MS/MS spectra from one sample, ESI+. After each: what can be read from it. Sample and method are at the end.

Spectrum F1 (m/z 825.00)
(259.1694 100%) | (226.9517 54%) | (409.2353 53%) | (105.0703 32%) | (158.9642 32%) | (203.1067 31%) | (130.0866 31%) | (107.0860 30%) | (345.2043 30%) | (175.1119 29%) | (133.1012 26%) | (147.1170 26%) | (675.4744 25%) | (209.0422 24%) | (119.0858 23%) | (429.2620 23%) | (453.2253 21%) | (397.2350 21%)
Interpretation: Low-mass fragments fit 147.1170 C11H15+, 133.1012 C10H13+, 130.0866 C6H12NO2+, 119.0858 C9H11+, 107.0860 C8H11+, 105.0703 C8H9+. tR 625 s.

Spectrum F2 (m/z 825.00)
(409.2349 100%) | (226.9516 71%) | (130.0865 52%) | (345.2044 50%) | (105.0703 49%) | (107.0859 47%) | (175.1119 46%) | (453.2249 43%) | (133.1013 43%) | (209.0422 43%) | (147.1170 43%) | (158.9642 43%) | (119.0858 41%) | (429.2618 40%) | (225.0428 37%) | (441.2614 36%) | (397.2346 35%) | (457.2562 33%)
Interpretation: Low-mass fragments fit 147.1170 C11H15+, 133.1013 C10H13+, 130.0865 C6H12NO2+, 119.0858 C9H11+, 107.0859 C8H11+, 105.0703 C8H9+. tR 625 s.

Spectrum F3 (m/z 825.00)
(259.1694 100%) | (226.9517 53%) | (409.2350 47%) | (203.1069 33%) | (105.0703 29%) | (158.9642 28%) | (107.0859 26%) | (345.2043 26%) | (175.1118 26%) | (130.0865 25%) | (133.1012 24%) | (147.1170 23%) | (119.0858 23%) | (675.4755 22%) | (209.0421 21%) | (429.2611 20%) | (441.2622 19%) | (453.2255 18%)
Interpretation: Low-mass fragments fit 147.1170 C11H15+, 133.1012 C10H13+, 130.0865 C6H12NO2+, 119.0858 C9H11+, 107.0859 C8H11+, 105.0703 C8H9+. tR 625 s.

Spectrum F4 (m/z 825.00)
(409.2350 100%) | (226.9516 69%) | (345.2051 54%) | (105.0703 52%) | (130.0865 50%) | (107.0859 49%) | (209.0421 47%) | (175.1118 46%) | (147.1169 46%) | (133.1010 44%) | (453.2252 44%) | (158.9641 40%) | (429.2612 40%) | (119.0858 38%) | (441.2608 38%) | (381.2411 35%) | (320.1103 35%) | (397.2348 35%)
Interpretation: Low-mass fragments fit 147.1169 C11H15+, 133.1010 C10H13+, 130.0865 C6H12NO2+, 119.0858 C9H11+, 107.0859 C8H11+, 105.0703 C8H9+. tR 624 s.

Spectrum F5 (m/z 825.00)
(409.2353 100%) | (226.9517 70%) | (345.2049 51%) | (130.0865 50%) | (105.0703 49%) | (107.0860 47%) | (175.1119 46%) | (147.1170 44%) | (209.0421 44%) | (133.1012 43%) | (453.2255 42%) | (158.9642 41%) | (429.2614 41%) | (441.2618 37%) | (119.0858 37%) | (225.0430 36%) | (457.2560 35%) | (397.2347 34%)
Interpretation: Low-mass fragments fit 147.1170 C11H15+, 133.1012 C10H13+, 130.0865 C6H12NO2+, 119.0858 C9H11+, 107.0860 C8H11+, 105.0703 C8H9+. tR 624 s.

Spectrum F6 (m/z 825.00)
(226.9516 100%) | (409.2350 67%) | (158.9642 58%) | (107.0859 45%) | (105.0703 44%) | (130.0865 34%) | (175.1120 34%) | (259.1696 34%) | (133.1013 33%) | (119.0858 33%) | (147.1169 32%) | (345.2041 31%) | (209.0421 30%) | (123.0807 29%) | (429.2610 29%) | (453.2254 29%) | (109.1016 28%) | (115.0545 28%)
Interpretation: Low-mass fragments fit 147.1169 C11H15+, 133.1013 C10H13+, 130.0865 C6H12NO2+, 123.0807 C8H11O+, 119.0858 C9H11+, 115.0545 C9H7+, 109.1016 C8H13+, 107.0859 C8H11+, 105.0703 C8H9+. tR 626 s.

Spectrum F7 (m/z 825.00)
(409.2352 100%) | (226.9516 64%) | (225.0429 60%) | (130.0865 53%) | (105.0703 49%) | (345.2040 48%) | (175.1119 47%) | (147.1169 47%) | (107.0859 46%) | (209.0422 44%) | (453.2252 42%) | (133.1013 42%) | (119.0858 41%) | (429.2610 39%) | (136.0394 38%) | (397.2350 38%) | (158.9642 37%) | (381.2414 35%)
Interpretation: Low-mass fragments fit 147.1169 C11H15+, 133.1013 C10H13+, 130.0865 C6H12NO2+, 119.0858 C9H11+, 107.0859 C8H11+, 105.0703 C8H9+. tR 623 s.

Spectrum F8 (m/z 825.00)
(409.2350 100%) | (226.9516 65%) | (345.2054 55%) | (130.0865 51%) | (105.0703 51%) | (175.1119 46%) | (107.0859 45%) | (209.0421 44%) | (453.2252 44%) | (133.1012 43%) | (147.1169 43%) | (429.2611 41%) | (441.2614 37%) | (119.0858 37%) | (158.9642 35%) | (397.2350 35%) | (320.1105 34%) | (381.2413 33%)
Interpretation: Low-mass fragments fit 147.1169 C11H15+, 133.1012 C10H13+, 130.0865 C6H12NO2+, 119.0858 C9H11+, 107.0859 C8H11+, 105.0703 C8H9+. tR 624 s.

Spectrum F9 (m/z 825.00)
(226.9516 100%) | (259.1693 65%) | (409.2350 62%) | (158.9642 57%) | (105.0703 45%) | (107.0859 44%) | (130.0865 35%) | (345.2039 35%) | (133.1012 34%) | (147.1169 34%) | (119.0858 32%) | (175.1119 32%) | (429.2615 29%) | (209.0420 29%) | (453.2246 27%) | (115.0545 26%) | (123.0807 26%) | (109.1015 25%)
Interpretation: Low-mass fragments fit 147.1169 C11H15+, 133.1012 C10H13+, 130.0865 C6H12NO2+, 123.0807 C8H11O+, 119.0858 C9H11+, 115.0545 C9H7+, 109.1015 C8H13+, 107.0859 C8H11+, 105.0703 C8H9+. tR 626 s.

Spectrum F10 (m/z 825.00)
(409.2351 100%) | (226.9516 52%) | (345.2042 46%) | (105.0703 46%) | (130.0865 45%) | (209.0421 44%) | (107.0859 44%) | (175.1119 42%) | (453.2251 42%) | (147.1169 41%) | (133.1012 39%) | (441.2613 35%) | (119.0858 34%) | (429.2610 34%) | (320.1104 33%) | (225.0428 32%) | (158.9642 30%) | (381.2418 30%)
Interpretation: Low-mass fragments fit 147.1169 C11H15+, 133.1012 C10H13+, 130.0865 C6H12NO2+, 119.0858 C9H11+, 107.0859 C8H11+, 105.0703 C8H9+. tR 622 s.

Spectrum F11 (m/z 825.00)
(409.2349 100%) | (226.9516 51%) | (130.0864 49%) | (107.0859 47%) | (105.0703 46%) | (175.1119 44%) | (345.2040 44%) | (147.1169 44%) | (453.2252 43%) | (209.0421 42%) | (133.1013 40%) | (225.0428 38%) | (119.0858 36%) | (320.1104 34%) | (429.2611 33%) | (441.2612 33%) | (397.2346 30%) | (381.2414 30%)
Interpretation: Low-mass fragments fit 147.1169 C11H15+, 133.1013 C10H13+, 130.0864 C6H12NO2+, 119.0858 C9H11+, 107.0859 C8H11+, 105.0703 C8H9+. tR 622 s.

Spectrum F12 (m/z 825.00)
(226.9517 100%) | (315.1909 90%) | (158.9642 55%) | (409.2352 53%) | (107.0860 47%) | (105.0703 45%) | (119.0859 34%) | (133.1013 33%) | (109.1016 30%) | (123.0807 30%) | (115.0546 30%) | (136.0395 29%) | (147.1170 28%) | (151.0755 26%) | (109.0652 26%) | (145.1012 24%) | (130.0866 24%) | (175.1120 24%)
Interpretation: Low-mass fragments fit 147.1170 C11H15+, 145.1012 C11H13+, 133.1013 C10H13+, 130.0866 C6H12NO2+, 123.0807 C8H11O+, 119.0859 C9H11+, 115.0546 C9H7+, 109.1016 C8H13+, 109.0652 C7H9O+, 107.0860 C8H11+, 105.0703 C8H9+. tR 628 s.

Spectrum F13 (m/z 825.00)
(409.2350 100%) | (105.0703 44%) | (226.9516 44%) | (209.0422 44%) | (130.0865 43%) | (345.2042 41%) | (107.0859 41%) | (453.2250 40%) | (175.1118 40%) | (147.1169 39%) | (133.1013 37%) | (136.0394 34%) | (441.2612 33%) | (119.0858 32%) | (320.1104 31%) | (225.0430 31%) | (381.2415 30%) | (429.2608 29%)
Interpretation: Low-mass fragments fit 147.1169 C11H15+, 133.1013 C10H13+, 130.0865 C6H12NO2+, 119.0858 C9H11+, 107.0859 C8H11+, 105.0703 C8H9+. tR 621 s.

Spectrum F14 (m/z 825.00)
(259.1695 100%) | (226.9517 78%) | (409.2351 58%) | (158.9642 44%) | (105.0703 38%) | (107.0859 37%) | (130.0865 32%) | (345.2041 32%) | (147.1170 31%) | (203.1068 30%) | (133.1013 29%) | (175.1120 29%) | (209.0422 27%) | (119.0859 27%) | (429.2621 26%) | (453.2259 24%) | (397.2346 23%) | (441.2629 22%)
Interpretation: Low-mass fragments fit 147.1170 C11H15+, 133.1013 C10H13+, 130.0865 C6H12NO2+, 119.0859 C9H11+, 107.0859 C8H11+, 105.0703 C8H9+. tR 626 s.

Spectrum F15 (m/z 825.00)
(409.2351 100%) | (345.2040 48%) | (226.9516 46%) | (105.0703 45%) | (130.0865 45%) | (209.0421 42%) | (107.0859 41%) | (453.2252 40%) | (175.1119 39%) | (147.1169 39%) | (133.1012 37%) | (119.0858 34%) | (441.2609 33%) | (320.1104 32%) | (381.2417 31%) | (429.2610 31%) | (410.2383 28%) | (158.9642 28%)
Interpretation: Low-mass fragments fit 147.1169 C11H15+, 133.1012 C10H13+, 130.0865 C6H12NO2+, 119.0858 C9H11+, 107.0859 C8H11+, 105.0703 C8H9+. tR 621 s.

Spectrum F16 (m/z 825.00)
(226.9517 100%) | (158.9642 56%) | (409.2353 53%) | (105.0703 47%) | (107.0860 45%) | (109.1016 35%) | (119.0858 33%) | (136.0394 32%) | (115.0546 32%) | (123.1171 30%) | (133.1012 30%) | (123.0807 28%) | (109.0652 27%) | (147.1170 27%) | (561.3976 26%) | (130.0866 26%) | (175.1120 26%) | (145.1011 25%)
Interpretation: Low-mass fragments fit 147.1170 C11H15+, 145.1011 C11H13+, 133.1012 C10H13+, 130.0866 C6H12NO2+, 123.1171 C9H15+, 123.0807 C8H11O+, 119.0858 C9H11+, 115.0546 C9H7+, 109.1016 C8H13+, 109.0652 C7H9O+, 107.0860 C8H11+, 105.0703 C8H9+. tR 627 s.

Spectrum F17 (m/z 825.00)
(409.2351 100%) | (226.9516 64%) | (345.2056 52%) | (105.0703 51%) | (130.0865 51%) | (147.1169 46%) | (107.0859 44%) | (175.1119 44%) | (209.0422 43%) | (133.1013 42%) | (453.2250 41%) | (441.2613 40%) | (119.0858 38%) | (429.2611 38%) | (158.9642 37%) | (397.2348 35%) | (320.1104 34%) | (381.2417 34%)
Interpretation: Low-mass fragments fit 147.1169 C11H15+, 133.1013 C10H13+, 130.0865 C6H12NO2+, 119.0858 C9H11+, 107.0859 C8H11+, 105.0703 C8H9+. tR 623 s.

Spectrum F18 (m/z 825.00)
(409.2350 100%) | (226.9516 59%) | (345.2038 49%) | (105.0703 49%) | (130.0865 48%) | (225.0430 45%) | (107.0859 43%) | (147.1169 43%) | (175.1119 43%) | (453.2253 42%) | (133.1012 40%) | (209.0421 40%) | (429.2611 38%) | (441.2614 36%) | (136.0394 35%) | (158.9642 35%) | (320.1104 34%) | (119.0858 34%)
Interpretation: Low-mass fragments fit 147.1169 C11H15+, 133.1012 C10H13+, 130.0865 C6H12NO2+, 119.0858 C9H11+, 107.0859 C8H11+, 105.0703 C8H9+. tR 622 s.

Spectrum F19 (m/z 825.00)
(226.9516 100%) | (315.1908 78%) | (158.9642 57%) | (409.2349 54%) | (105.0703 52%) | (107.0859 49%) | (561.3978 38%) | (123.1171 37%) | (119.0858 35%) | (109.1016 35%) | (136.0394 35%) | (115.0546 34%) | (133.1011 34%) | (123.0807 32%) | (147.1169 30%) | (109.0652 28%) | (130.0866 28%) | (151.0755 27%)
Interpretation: Low-mass fragments fit 147.1169 C11H15+, 133.1011 C10H13+, 130.0866 C6H12NO2+, 123.1171 C9H15+, 123.0807 C8H11O+, 119.0858 C9H11+, 115.0546 C9H7+, 109.1016 C8H13+, 109.0652 C7H9O+, 107.0859 C8H11+, 105.0703 C8H9+. tR 628 s.

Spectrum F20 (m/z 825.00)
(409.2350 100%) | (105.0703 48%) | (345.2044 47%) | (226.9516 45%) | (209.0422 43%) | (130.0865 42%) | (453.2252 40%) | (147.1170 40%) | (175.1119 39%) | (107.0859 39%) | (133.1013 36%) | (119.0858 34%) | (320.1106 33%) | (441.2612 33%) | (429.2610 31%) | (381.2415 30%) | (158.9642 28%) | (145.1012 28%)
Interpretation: Low-mass fragments fit 147.1170 C11H15+, 145.1012 C11H13+, 133.1013 C10H13+, 130.0865 C6H12NO2+, 119.0858 C9H11+, 107.0859 C8H11+, 105.0703 C8H9+. tR 621 s.

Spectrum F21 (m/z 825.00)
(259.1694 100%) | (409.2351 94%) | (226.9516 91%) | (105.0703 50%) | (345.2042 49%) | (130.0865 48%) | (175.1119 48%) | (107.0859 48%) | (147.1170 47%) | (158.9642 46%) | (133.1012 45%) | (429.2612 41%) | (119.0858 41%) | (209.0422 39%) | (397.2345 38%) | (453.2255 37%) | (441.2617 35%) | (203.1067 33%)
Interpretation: Low-mass fragments fit 147.1170 C11H15+, 133.1012 C10H13+, 130.0865 C6H12NO2+, 119.0858 C9H11+, 107.0859 C8H11+, 105.0703 C8H9+. tR 625 s.

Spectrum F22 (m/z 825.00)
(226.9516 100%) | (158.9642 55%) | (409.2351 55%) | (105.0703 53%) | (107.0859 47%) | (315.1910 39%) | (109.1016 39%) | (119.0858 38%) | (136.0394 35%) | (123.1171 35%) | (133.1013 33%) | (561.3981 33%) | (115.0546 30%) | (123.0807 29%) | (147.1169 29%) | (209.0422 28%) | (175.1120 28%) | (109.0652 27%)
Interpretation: Low-mass fragments fit 147.1169 C11H15+, 133.1013 C10H13+, 123.1171 C9H15+, 123.0807 C8H11O+, 119.0858 C9H11+, 115.0546 C9H7+, 109.1016 C8H13+, 109.0652 C7H9O+, 107.0859 C8H11+, 105.0703 C8H9+. tR 627 s.

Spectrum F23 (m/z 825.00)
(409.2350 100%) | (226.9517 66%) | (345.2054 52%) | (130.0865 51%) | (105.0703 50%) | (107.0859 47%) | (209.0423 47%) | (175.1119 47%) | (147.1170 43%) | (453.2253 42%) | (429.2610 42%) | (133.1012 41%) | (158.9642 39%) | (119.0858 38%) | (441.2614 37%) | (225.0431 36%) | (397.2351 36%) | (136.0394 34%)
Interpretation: Low-mass fragments fit 147.1170 C11H15+, 133.1012 C10H13+, 130.0865 C6H12NO2+, 119.0858 C9H11+, 107.0859 C8H11+, 105.0703 C8H9+. tR 623 s.

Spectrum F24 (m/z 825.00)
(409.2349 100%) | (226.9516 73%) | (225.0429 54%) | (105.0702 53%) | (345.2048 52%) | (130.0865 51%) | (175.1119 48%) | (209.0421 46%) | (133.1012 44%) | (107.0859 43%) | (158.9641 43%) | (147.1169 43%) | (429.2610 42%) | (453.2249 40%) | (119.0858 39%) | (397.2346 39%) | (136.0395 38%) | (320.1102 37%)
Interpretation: Low-mass fragments fit 147.1169 C11H15+, 133.1012 C10H13+, 130.0865 C6H12NO2+, 119.0858 C9H11+, 107.0859 C8H11+, 105.0702 C8H9+. tR 623 s.

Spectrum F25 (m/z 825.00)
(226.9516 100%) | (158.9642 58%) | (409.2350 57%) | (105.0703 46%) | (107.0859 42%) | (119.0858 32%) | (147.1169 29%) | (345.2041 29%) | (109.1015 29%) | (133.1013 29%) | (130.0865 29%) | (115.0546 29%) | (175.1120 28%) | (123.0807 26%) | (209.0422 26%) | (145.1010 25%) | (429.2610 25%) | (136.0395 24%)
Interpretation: Low-mass fragments fit 147.1169 C11H15+, 145.1010 C11H13+, 133.1013 C10H13+, 130.0865 C6H12NO2+, 123.0807 C8H11O+, 119.0858 C9H11+, 115.0546 C9H7+, 109.1015 C8H13+, 107.0859 C8H11+, 105.0703 C8H9+. tR 627 s.

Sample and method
MS platform: Q Exactive HF
Preparation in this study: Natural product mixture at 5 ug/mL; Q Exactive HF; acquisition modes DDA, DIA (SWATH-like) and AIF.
This injection: method: all-ion fragmentation (AIF), Q Exactive HF; run type: standard; material: mixture of natural product standards; dose: 5 ug/mL
Title: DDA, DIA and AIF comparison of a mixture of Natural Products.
